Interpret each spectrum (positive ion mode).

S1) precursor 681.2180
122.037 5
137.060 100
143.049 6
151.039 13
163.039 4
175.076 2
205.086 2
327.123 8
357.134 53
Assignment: Formula candidates: C35H37O14+ 0.86. The first would be C35H36O14 as [M+H]+. If C35H37O14+: fragment formulas: 357.134 C20H21O6+, 327.123 C19H19O5+, 163.039 C9H7O3+, 151.039 C8H7O3+, 143.049 C10H7O+, 137.060 C8H9O2+. Energy setting: 27.5.

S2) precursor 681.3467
57.034 2 C3H5O+
61.029 4 C2H5O2+
67.055 5 C5H7+
69.034 2 C4H5O+
69.071 2 C5H9+
73.029 3 C3H5O2+
79.055 3 C6H7+
81.034 3 C5H5O+
81.071 5 C6H9+
85.029 4 C4H5O2+
91.040 2 C3H7O3+
91.055 2 C7H7+
93.070 4 C7H9+
95.050 2 C6H7O+
97.029 3 C5H5O2+
107.086 2 C8H11+
119.086 2 C9H11+
121.102 2 C9H13+
149.133 2 C11H17+
453.210 8 C21H34NaO9+
469.204 5 C21H34NaO10+
681.346 100 C33H54NaO13+ (precursor)
Assignment: Likely formula C33H54O13 ([M+Na]+, ion C33H54NaO13+). Energy setting: 27.5.

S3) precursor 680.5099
55.055 22 C4H7+
67.055 100 C5H7+
69.071 26 C5H9+
79.055 43 C6H7+
81.071 74 C6H9+
83.086 19 C6H11+
91.055 35 C7H7+
93.071 56 C7H9+
95.086 46 C7H11+
105.070 27 C8H9+
107.086 38 C8H11+
109.102 57 C8H13+
119.086 20 C9H11+
121.101 24 C9H13+
229.144 40 C12H21O4+
269.175 18 C15H25O4+
275.201 26 C18H27O2+
335.258 80 C21H35O3+
349.235 16
489.358 15 C30H49O5+
529.389 30
609.447 15
Assignment: Tentative composition C39H70NO8+. Energy setting: 27.5.

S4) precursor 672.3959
55.055 9 C4H7+
67.055 30 C5H7+
69.071 9 C5H9+
79.055 32 C6H7+
81.071 35 C6H9+
83.050 6 C5H7O+
83.086 7 C6H11+
91.055 20 C7H7+
93.071 38 C7H9+
95.050 8 C6H7O+
95.086 16 C7H11+
105.071 15 C8H9+
107.086 16 C8H11+
119.086 10 C9H11+
121.101 7 C9H13+
147.117 17 C11H15+
149.132 10 C11H17+
171.117 9 C13H15+
207.139 9 C13H19O2+
269.175 24 C15H25O4+
281.175 23 C16H25O4+
475.306 100 C28H43O6+
Assignment: Likely formula C34H54O12 ([M+NH4]+, ion C34H58NO12+). Energy setting: 27.5.

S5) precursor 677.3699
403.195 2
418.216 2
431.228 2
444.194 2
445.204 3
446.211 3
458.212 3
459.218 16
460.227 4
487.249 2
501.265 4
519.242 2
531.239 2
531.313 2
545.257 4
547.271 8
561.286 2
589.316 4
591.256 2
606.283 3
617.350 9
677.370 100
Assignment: Neutral losses: C2H4O2 to 617.350, C6H10O4 to 531.313. Energy setting: 27.5.

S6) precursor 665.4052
83.086 13 C6H11+
95.086 25 C7H11+
105.070 18 C8H9+
107.086 19 C8H11+
117.034 20 C8H5O+
119.086 29 C9H11+
121.102 15 C9H13+
131.086 12 C10H11+
133.101 17 C10H13+
135.117 14 C10H15+
145.029 51 C9H5O2+
145.101 17 C11H13+
159.117 15 C12H15+
175.148 13 C13H19+
177.055 100 C10H9O3+
187.149 15 C14H19+
189.164 17 C14H21+
195.065 28 C10H11O4+
201.164 22 C15H21+
407.332 13 C29H43O+
409.311 14 C28H41O2+
435.326 27 C30H43O2+
Assignment: Likely formula C40H56O8 ([M+H]+, ion C40H57O8+). Likely class: Prenol lipids. Energy setting: 27.5.
Ranked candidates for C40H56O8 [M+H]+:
3-O-trans-Feruloyleuscaphic acid, COc1cc(C=CC(=O)OC2C(O)CC3(C)C(CCC4(C)C3CC=C3C5C(C(=O)O)(CCC(C)C5(C)O)CCC34C)C2(C)C)ccc1O, p=14%
COc1cc(C=CC(=O)OCC2(C)C(O)C(O)CC3(C)C2CCC2(C)C3CC=C3C4CC(C)(C)CCC4(C(=O)O)CCC32C)ccc1O (in silico), p=3%
none of these, p=83%

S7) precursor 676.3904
55.055 18 C4H7+
67.055 51 C5H7+
79.055 40 C6H7+
81.034 52 C5H5O+
81.071 62 C6H9+
83.086 27 C6H11+
85.029 22 C4H5O2+
91.055 31 C7H7+
93.071 43 C7H9+
95.050 19 C6H7O+
95.086 19 C7H11+
105.071 19 C8H9+
107.086 24 C8H11+
119.086 19 C9H11+
149.133 18 C11H17+
193.123 40 C12H17O2+
211.133 48 C12H19O3+
267.159 35 C15H23O4+
269.175 66 C15H25O4+
285.170 39 C15H25O5+
461.290 73
479.301 100 C27H43O7+
Assignment: Likely formula C33H54O13 ([M+NH4]+, ion C33H58NO13+). Energy setting: 27.5.

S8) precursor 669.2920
393.210 2 C28H27NO+•
405.166 2 C20H25N2O7+
407.228 4
418.174 2 C21H26N2O7+•
419.186 4
421.203 4
433.204 12 C28H25N4O+
434.213 4 C30H28NO2+
435.221 5 C30H29NO2+•
449.197 5
463.213 4
493.227 2 C32H31NO4+•
505.223 2
521.261 7
522.224 3 C28H32N3O7+
523.229 2
535.232 2 C29H33N3O7+•
549.252 4 C33H33N4O4+
567.230 2
579.262 3 C34H35N4O5+
609.271 14 C35H37N4O6+
669.292 100 C37H41N4O8+ (precursor)
Assignment: Tentative composition C37H41N4O8+. Energy setting: 27.5.

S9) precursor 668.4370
81.071 39 C6H9+
93.070 36 C7H9+
95.086 45 C7H11+
105.070 41 C8H9+
107.086 48 C8H11+
109.102 62 C8H13+
119.086 52 C9H11+
121.101 45 C9H13+
133.101 57 C10H13+
145.101 41 C11H13+
147.117 43 C11H15+
159.117 47 C12H15+
187.149 41 C14H19+
189.164 39 C14H21+
201.164 49 C15H21+
205.159 50 C14H21O+
407.331 65
425.343 44 C29H45O2+
435.327 45
443.352 55 C29H47O3+
453.337 100
471.347 56 C30H47O4+
Assignment: Likely formula C36H58O10 ([M+NH4]+, ion C36H62NO10+). Likely class: Prenol lipids. Energy setting: 27.5.
Ranked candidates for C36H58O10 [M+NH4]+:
Rosamultin, CC1CCC2(C(=O)OC3OC(CO)C(O)C(O)C3O)CCC3(C)C(=CCC4C5(C)CC(O)C(O)C(C)(C)C5CCC43C)C2C1(C)O, p=13%
Pedunculoside, CC1CCC2(C(=O)OC3OC(CO)C(O)C(O)C3O)CCC3(C)C(=CCC4C5(C)CCC(O)C(C)(CO)C5CCC43C)C2C1(C)O, p=13%
CC1(C)CCC2(C(=O)OC3OC(CO)C(O)C(O)C3O)CCC3(C)C(=CCC4C5(C)CC(O)C(O)C(C)(C)C5CCC43C)C2C1O, p=4%
CC1C(CO)CCC2(C(=O)OC3OC(CO)C(O)C(O)C3O)CCC3(C)C(=CCC4C5(C)CC(O)C(O)C(C)(C)C5CCC43C)C12, p=3%
none of these, p=67%

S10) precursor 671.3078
67.055 4 C5H7+
79.055 2 C6H7+
81.034 2 C5H5O+
81.071 3 C6H9+
91.055 2 C7H7+
93.070 2 C7H9+
95.086 2 C7H11+
438.207 3 C29H28NO3+
453.229 7
469.263 2 C31H35NO3+•
497.253 4 C29H37O7+
503.209 2 C30H31O7+
512.279 3
525.252 3
538.259 3 C34H36NO5+
540.274 8 C34H38NO5+
545.386 5
551.267 2 C33H35N4O4+
589.242 2 C32H35N3O8+•
611.287 3 C35H39N4O6+
639.282 11 C36H39N4O7+
671.308 100 C37H43N4O8+ (precursor)
Assignment: Likely formula C37H42N4O8 ([M+H]+, ion C37H43N4O8+). Likely class: Tetrapyrroles and derivatives. Energy setting: 27.5.
Ranked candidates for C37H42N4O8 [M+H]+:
CCC1c2cc3[nH]c(c(C(=O)C(=O)OC)c4nc(cc5[nH]c(cc(n2)C1C)c(C(C)=O)c5C)C(C)C4CCC(=O)OC)c(C(=O)OC)c3C, p=11%
CCc1c(C(=O)OC)c2[nH]c1cc1nc(cc3[nH]c(cc4nc(c2CC(=O)OC)C(CCC(=O)OC)C4C)c(C)c3C=O)C(=O)C1(C)CC, p=8%
none of these, p=81%

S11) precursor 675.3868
55.019 7 C3H3O+
55.055 18 C4H7+
57.071 8 C4H9+
67.055 12 C5H7+
69.071 18 C5H9+
79.055 10 C6H7+
81.034 33 C5H5O+
81.071 11 C6H9+
83.086 22 C6H11+
91.055 13 C7H7+
93.070 7 C7H9+
95.050 10 C6H7O+
95.086 6 C7H11+
97.102 9 C7H13+
98.985 39 H4O4P+
105.070 6 C8H9+
119.086 7 C9H11+
155.010 7 C3H8O5P+
193.123 15 C12H17O2+
267.159 32 C15H23O4+
311.258 22 C19H35O3+
503.373 100 C31H51O5+
Assignment: Tentative composition C34H60O11P+. Energy setting: 27.5.

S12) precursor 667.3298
55.055 1 C4H7+
57.034 2 C3H5O+
61.029 4 C2H5O2+
67.055 4 C5H7+
69.034 2 C4H5O+
73.029 3 C3H5O2+
79.055 3 C6H7+
81.034 3 C5H5O+
81.071 3 C6H9+
85.029 4 C4H5O2+
91.040 2 C3H7O3+
91.055 3 C7H7+
93.071 3 C7H9+
97.029 4 C5H5O2+
105.070 3 C8H9+
107.086 2 C8H11+
119.086 3 C9H11+
135.117 3 C10H15+
157.102 2 C12H13+
439.195 5 C20H32NaO9+
469.205 7 C21H34NaO10+
667.330 100 C32H52NaO13+ (precursor)
Assignment: Likely formula C32H52O13 ([M+Na]+, ion C32H52NaO13+). Energy setting: 27.5.

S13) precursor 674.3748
55.055 13 C4H7+
57.034 12 C3H5O+
67.055 31 C5H7+
79.055 29 C6H7+
81.034 68 C5H5O+
81.071 39 C6H9+
83.086 27 C6H11+
85.029 12 C4H5O2+
91.055 23 C7H7+
93.071 28 C7H9+
95.050 26 C6H7O+
95.086 14 C7H11+
105.070 20 C8H9+
107.086 14 C8H11+
119.086 15 C9H11+
193.123 26 C12H17O2+
267.159 83 C15H23O4+
269.175 22 C15H25O4+
283.154 41 C15H23O5+
285.170 17 C15H25O5+
459.274 41
477.285 100 C27H41O7+
Assignment: Likely formula C33H52O13 ([M+NH4]+, ion C33H56NO13+). Energy setting: 27.5.

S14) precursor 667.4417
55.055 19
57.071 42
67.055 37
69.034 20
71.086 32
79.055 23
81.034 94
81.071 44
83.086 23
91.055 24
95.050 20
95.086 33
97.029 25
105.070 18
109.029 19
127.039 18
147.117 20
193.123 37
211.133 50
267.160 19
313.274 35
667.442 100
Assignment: Fragments with one fitting formula: 147.117 C11H15+, 127.039 C6H7O3+, 109.029 C6H5O2+, 105.070 C8H9+, 97.029 C5H5O2+, 95.086 C7H11+, 95.050 C6H7O+, 91.055 C7H7+, 83.086 C6H11+, 79.055 C6H7+. Possible markers: 91.055 (benzyl or tropylium). Energy setting: 27.5.

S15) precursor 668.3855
67.055 71 C5H7+
81.034 53 C5H5O+
91.055 29 C7H7+
105.070 31 C8H9+
107.086 38 C8H11+
109.102 86 C8H13+
119.086 59 C9H11+
121.102 29 C9H13+
131.086 32 C10H11+
133.101 37 C10H13+
145.101 30 C11H13+
147.117 61 C11H15+
187.148 53 C14H19+
201.164 88 C15H21+
205.159 71 C14H21O+
229.144 93 C12H21O4+
267.159 79 C15H23O4+
407.332 46 C29H43O+
421.259 100
425.343 45 C29H45O2+
453.337 40 C30H45O3+
471.347 29 C30H47O4+
Assignment: Likely formula C31H54O14 ([M+NH4]+, ion C31H58NO14+). Energy setting: 27.5.

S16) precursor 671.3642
55.055 41 C4H7+
67.055 48 C5H7+
79.055 47 C6H7+
81.034 82 C5H5O+
81.071 54 C6H9+
83.086 25 C6H11+
91.055 43 C7H7+
93.071 47 C7H9+
95.050 39 C6H7O+
95.086 33 C7H11+
97.102 30 C7H13+
105.070 46 C8H9+
107.086 27 C8H11+
119.086 25 C9H11+
121.102 25 C9H13+
125.097 28 C8H13O+
193.123 30 C12H17O2+
267.160 27 C15H23O4+
367.227 35 C24H31O3+
385.237 44 C24H33O4+
459.275 100 C27H39O6+
477.286 93 C27H41O7+
Assignment: Likely formula C34H54O13 ([M+H]+, ion C34H55O13+). Energy setting: 27.5.

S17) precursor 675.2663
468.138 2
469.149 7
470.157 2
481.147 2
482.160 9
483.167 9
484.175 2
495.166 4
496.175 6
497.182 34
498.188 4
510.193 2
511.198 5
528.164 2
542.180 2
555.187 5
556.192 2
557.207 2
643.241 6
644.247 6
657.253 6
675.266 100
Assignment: Neutral losses: CH4O to 643.241. Formula candidates: C35H39N4O10+ 0.41. Energy setting: 27.5.

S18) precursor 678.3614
60.082 7 C3H10N+
71.074 3
86.097 31 C5H12N+
98.985 3
104.107 3
125.000 21 C2H6O4P+
184.073 100 C5H15NO4P+
678.361 8 C32H57NO12P+ (precursor)
Assignment: Tentative composition C32H57NO12P+. Energy setting: 27.5.

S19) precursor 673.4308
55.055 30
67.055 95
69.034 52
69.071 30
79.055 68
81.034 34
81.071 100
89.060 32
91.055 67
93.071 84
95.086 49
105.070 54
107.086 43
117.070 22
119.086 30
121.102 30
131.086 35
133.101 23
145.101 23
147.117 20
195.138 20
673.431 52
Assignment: Fragments with one fitting formula: 147.117 C11H15+, 145.101 C11H13+, 133.101 C10H13+, 131.086 C10H11+, 121.102 C9H13+, 119.086 C9H11+, 117.070 C9H9+, 107.086 C8H11+, 105.070 C8H9+, 95.086 C7H11+, 93.071 C7H9+, 91.055 C7H7+, 89.060 C4H9O2+. Possible markers: 91.055 (benzyl or tropylium), 89.060 (polyethylene glycol unit). Energy setting: 27.5.

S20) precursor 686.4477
91.055 10 C7H7+
93.071 4
95.086 4 C7H11+
105.070 5 C8H9+
107.086 5 C8H11+
119.050 17 C8H7O+
119.086 7 C9H11+
121.102 3
131.086 3
133.101 5 C10H13+
137.060 4
147.044 100 C9H7O2+
147.117 5 C11H15+
159.117 4
187.148 5 C14H19+
201.164 10 C15H21+
205.159 9 C14H21O+
309.097 5 C15H17O7+
383.149 5
407.331 5
425.342 5
453.335 5
Assignment: Tentative composition C36H64NO11+. Energy setting: 27.5.

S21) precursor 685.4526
55.055 43 C4H7+
57.071 40 C4H9+
67.055 52 C5H7+
69.034 25 C4H5O+
71.086 33 C5H11+
79.055 27 C6H7+
81.034 81 C5H5O+
81.071 49 C6H9+
83.050 100 C5H7O+
83.086 30 C6H11+
85.102 22 C6H13+
91.055 24 C7H7+
95.086 38 C7H11+
105.071 22 C8H9+
109.102 30 C8H13+
111.045 38 C6H7O2+
129.055 35 C6H9O3+
147.117 22 C11H15+
193.123 33 C12H17O2+
211.133 55 C12H19O3+
313.274 76 C19H37O3+
523.400 90 C31H55O6+
Assignment: Tentative composition C37H65O11+. Energy setting: 27.5.

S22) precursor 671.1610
91.055 23 C7H7+
119.050 34 C8H7O+
132.021 2
137.024 3
147.044 30 C9H7O2+
153.018 3
157.040 4
175.039 50 C10H7O3+
179.071 2
207.065 100 C11H11O4+
229.049 4
303.050 67 C15H11O7+
369.118 8 C17H21O9+
Assignment: Tentatively COc1cc(C=CC(=O)OCC2OC(Oc3c(-c4ccc(O)c(O)c4)oc4cc(O)cc(O)c4c3=O)C(O)C(O)C2O)cc(OC)c1O or a related isomer (C32H30O16, [M+H]+). Likely class: Flavonoids. Energy setting: 27.5.
Ranked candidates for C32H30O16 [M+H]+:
COc1cc(C=CC(=O)OCC2OC(Oc3c(-c4ccc(O)c(O)c4)oc4cc(O)cc(O)c4c3=O)C(O)C(O)C2O)cc(OC)c1O, p=34%
COc1cc(C=CC(=O)OCC2OC(Oc3cc(O)c4c(=O)c(O)c(-c5ccc(O)c(O)c5)oc4c3)C(O)C(O)C2O)cc(OC)c1O (in silico), p=8%
none of these, p=58%

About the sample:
Species named by the depositors: Rosa multiflora
MS platform: Q Exactive
Dataset: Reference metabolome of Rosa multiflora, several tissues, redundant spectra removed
